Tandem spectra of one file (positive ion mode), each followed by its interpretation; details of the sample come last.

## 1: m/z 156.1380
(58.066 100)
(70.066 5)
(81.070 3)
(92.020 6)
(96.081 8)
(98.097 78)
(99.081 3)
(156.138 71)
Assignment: Tentatively Triacetonamine, CC1(C)CC(=O)CC(C)(C)N1 (C9H17NO, [M+H]+). Confidence 0.66. Observed at 13.9 min.
Structure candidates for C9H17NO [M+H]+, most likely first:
- Triacetonamine, CC1(C)CC(=O)CC(C)(C)N1, p=66%
- not listed, p=34%
Assigned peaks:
- 58.066 C3H8N+
- 70.066 C4H8N+
- 96.081 C6H10N+
- 98.097 C6H12N+
- 156.138 C9H18NO+ precursor

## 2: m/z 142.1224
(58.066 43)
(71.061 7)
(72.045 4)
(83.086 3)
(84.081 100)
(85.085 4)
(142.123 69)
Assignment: C8H16NO+; most likely C8H15NO as [M+H]+. No structure assigned. Confidence 0.72. Observed at 13.9 min.
Assigned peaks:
- 58.066 C3H8N+
- 84.081 C5H10N+
- 142.123 C8H16NO+ precursor

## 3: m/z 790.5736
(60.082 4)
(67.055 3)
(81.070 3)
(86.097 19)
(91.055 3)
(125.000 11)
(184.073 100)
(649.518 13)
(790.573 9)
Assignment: Tentative composition C44H82NNaO7P+. Another ion of the same compound would help confirm this. Confidence 0.78. Observed at 13.9 min.
Assigned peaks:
- 86.097 C5H12N+
- 790.573 C44H82NNaO7P+ precursor

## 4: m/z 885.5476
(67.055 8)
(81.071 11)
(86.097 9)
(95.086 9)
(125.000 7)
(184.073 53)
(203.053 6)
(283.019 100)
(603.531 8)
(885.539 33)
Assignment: Small ions: 95.086 C7H11+, 86.097 C5H12N+, 81.071 C6H9+, 67.055 C5H7+. Formula: undetermined. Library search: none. Observed at 13.9 min.

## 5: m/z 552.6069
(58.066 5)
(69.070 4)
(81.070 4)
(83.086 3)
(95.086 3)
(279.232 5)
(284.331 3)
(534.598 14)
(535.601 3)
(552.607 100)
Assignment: C37H78NO+; most likely C37H77NO as [M+H]+. No structure assigned. Confidence 0.83. Observed at 13.9 min.
Structure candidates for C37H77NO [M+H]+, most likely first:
- CCCCCCCCCCCCCCCCCCN(C)CC(O)CCCCCCCCCCCCCCCC (in silico), p=12%
- not listed, p=88%
Assigned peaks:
- 58.066 C3H8N+
- 69.070 C5H9+
- 81.070 C6H9+
- 83.086 C6H11+
- 95.086 C7H11+
- 284.331 C19H42N+
- 534.598 C37H76N+
- 552.607 C37H78NO+ precursor

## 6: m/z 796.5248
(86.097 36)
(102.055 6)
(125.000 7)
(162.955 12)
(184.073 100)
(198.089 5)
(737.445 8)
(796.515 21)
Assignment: Likely the lipid PC 34:2 (C42H80NO8P, [M+K]+). Another ion of the same compound would help confirm this. Confidence 0.87. Observed at 14.0 min.
Assigned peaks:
- 86.097 C5H12N+
- 102.055 C4H8NO2+
- 162.955 C2H5KO4P+

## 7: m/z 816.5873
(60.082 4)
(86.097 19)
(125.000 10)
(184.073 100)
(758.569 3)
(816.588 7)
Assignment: Tentative composition C46H84NNaO7P+. Confidence 0.57. Observed at 14.2 min.
Assigned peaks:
- 86.097 C5H12N+
- 816.588 C46H84NNaO7P+ precursor

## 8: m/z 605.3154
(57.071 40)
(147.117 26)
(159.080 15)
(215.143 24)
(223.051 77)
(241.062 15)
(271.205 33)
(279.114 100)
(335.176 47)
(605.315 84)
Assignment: Likely Bis (2,4-di-tert-butylphenyl) pentaerythritol diphosphite, CC(C)(C)c1ccc(OP2OCC3(CO2)COP(Oc2ccc(C(C)(C)C)cc2C(C)(C)C)OC3)c(C(C)(C)C)c1 (C33H50O6P2, [M+H]+). Confidence 0.76. Observed at 14.2 min.
Structure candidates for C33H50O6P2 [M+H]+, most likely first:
- Bis (2,4-di-tert-butylphenyl) pentaerythritol diphosphite, CC(C)(C)c1ccc(OP2OCC3(CO2)COP(Oc2ccc(C(C)(C)C)cc2C(C)(C)C)OC3)c(C(C)(C)C)c1, p=76%
- not listed, p=24%
Assigned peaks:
- 57.071 C4H9+ (piece *C(C)(C)C)
- 147.117 C11H15+
- 159.080 C11H11O+
- 215.143 C15H19O+
- 223.051 C11H12O3P+
- 335.176 C12H33O6P2+
- 605.315 C33H51O6P2+ precursor

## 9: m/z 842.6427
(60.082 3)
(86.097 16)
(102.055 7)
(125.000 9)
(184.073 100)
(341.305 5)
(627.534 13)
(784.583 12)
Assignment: Small ions: 102.055 C4H8NO2+, 86.097 C5H12N+. Formula: undetermined. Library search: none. Observed at 14.2 min.

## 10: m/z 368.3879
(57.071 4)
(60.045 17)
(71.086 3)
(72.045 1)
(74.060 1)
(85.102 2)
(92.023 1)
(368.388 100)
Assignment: Tentatively N-docosylacetamide, CCCCCCCCCCCCCCCCCCCCCCNC(C)=O or a related isomer (C24H49NO, [M+H]+). Class: Carboxylic acids and derivatives. Confidence 0.55. Observed at 14.3 min.
Structure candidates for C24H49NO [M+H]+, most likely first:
- N-docosylacetamide, CCCCCCCCCCCCCCCCCCCCCCNC(C)=O, p=55%
- not listed, p=45%
Assigned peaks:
- 57.071 C4H9+
- 60.045 C2H6NO+
- 71.086 C5H11+
- 85.102 C6H13+
- 368.388 C24H50NO+ precursor

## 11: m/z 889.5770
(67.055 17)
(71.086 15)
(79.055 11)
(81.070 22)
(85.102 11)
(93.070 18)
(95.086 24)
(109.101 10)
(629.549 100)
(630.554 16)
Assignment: Composition C47H86O13P+; not identified further. Confidence 0.97. Observed at 14.3 min.
Assigned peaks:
- 67.055 C5H7+
- 71.086 C5H11+
- 79.055 C6H7+
- 81.070 C6H9+
- 85.102 C6H13+
- 93.070 C7H9+
- 95.086 C7H11+
- 109.101 C8H13+

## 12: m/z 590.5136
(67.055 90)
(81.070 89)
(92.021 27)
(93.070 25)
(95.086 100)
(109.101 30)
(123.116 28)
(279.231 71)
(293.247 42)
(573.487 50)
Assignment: C37H68NO4+; most likely C37H64O4 as [M+NH4]+. No structure assigned. Confidence 0.87. Observed at 14.3 min.
Assigned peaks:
- 67.055 C5H7+
- 81.070 C6H9+
- 93.070 C7H9+
- 95.086 C7H11+
- 109.101 C8H13+
- 123.116 C9H15+

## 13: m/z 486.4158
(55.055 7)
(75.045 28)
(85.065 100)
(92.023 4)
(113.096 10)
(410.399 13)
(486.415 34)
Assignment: Tentative composition C28H56NO5+. Confidence 0.60. Observed at 14.3 min.
Assigned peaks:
- 55.055 C4H7+
- 75.045 C3H7O2+
- 85.065 C5H9O+
- 113.096 C7H13O+
- 486.415 C28H56NO5+ precursor

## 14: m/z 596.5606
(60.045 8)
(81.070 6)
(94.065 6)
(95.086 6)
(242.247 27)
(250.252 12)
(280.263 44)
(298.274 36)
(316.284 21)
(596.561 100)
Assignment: Tentative composition C37H74NO4+. Observed at 14.3 min.

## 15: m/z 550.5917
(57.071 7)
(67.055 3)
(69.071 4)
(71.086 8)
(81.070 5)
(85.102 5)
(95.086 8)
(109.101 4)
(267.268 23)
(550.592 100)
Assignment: Composition C37H76NO+; not identified further. Confidence 0.92. Observed at 14.3 min.
Assigned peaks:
- 57.071 C4H9+
- 67.055 C5H7+
- 69.071 C5H9+
- 71.086 C5H11+
- 81.070 C6H9+
- 85.102 C6H13+
- 95.086 C7H11+
- 109.101 C8H13+
- 550.592 C37H76NO+ precursor

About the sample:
Species: Homo sapiens
Instrument: Q-Exactive MS
Study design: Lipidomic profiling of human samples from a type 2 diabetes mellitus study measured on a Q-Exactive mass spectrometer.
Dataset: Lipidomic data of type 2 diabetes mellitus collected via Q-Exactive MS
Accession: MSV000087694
